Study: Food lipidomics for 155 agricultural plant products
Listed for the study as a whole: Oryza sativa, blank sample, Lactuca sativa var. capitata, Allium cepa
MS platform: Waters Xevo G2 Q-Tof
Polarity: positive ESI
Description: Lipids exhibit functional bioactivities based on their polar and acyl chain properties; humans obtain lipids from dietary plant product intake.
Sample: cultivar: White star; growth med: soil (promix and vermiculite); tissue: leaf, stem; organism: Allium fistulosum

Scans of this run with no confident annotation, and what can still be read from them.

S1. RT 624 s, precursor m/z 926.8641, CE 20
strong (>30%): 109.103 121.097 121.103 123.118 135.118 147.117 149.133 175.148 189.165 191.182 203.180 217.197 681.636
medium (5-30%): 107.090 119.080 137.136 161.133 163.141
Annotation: Small ions: 161.133 C12H17+, 149.133 C11H17+, 147.117 C11H15+. No confident formula. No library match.

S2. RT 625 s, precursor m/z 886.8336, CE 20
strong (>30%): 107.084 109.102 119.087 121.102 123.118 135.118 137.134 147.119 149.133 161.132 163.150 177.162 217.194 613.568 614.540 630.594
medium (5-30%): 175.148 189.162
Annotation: Small ions: 161.132 C12H17+, 149.133 C11H17+. No confident formula. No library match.

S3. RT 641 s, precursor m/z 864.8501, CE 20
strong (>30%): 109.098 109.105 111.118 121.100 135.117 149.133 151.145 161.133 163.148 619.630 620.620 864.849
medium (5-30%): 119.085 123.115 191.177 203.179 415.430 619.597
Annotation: Small ions: 163.148 C12H19+, 161.133 C12H17+, 149.133 C11H17+, 135.117 C10H15+, 119.085 C9H11+. No confident formula. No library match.
